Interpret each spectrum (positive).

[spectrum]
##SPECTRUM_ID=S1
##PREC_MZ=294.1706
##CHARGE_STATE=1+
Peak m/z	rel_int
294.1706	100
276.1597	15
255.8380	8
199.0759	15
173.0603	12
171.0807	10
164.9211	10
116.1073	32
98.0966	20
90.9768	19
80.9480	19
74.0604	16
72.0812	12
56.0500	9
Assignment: Composition C16H24NO4+; not identified further. Eluted at 0.7 min.

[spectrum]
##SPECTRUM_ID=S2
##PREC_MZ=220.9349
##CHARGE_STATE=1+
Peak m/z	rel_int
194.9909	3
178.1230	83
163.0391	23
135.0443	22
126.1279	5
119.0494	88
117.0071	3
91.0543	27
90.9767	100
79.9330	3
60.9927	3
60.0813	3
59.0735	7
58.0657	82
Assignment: No formula scored well. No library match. Eluted at 2.9 min.

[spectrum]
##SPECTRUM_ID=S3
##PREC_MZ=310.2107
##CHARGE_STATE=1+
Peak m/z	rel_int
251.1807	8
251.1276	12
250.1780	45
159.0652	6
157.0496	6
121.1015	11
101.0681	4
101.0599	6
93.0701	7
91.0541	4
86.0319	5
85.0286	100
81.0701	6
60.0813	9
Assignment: Fragments with one fitting formula: 101.0599 C5H9O2+, 93.0701 C7H9+, 85.0286 C4H5O2+, 81.0701 C6H9+, 60.0813 C3H10N+. No formula scored well. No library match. Eluted at 3.3 min.

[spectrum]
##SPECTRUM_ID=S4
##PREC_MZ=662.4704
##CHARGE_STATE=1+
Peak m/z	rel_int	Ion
620.8953	10
403.8898	8
263.7500	8
161.1175	8	C8H17O3+
148.1057	7
147.1022	35	C7H15O3+
133.0863	30	C6H13O3+
103.0755	47	C5H11O2+
101.0598	20	C5H9O2+
91.8907	14
89.0598	83	C4H9O2+
87.0442	16	C4H7O2+
83.8850	8
59.0496	100	C3H7O+
Assignment: Tentative composition C31H68NO13+. Likely class: Organooxygen compounds. Eluted at 3.8 min.
Ranked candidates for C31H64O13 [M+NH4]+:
  0.49 CCCCCCOCCOCCOCCOCCOCCOCCOCCOCCOCCOCCOCCOCCOC
  0.51 not listed

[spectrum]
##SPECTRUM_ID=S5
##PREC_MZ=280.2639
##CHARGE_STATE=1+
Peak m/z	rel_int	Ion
245.2269	20	C18H29+ loss of H2O + NH3
225.1027	16
219.1747	25
133.0652	100
109.1015	25	C8H13+
97.1015	15	C7H13+
95.0857	36	C7H11+
83.0858	27	C6H11+
82.9451	38
81.0701	44	C6H9+
69.0704	24	C5H9+
67.0547	24	C5H7+
57.0704	15	C4H9+
55.0548	14	C4H7+
Assignment: Composition C18H34NO+; not identified further. Eluted at 5.1 min.

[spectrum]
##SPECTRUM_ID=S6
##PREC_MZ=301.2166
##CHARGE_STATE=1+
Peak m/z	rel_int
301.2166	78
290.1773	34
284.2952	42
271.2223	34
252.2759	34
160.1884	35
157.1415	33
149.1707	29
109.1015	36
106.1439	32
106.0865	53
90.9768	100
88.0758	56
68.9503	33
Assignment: Composition C20H29O2+; not identified further. A better scan would help confirm this. Much of the strong signal is not assigned to this ion. Eluted at 5.2 min.

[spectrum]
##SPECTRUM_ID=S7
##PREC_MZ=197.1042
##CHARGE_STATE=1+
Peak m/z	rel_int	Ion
179.0931	45	C8H11N4O+ loss of H2O
170.1782	25
168.1625	41
155.0930	37	C6H11N4O+ loss of C2H2O
153.1389	100
153.1142	16	C7H13N4+ loss of CO2
151.0981	55	C7H11N4+ loss of CH2O2
138.1031	23	C7H12N3+ loss of CHNO2
137.0827	42	C6H9N4+ loss of C2H4O2
113.0824	41	C4H9N4+ loss of C4H4O2
112.0872	16	C5H10N3+ loss of C3H3NO2
111.0919	19	C6H11N2+ loss of C2H2N2O2
110.0716	48	C5H8N3+ loss of C3H5NO2
85.0762	23	C4H9N2+
Assignment: Tentative composition C8H13N4O2+. Eluted at 7.6 min.

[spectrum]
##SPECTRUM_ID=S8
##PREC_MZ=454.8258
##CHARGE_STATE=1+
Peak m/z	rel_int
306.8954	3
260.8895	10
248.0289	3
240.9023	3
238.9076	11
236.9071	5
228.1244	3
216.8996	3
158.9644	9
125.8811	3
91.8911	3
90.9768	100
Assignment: Likely inorganic or metal-containing ion. Eluted at 8.3 min.

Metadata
Organism or sample type: Homo sapiens
Instrument: Q Exactive
Sample metadata: material: serum
Project: U19 T1000 Serum Untargeted Metabolomics
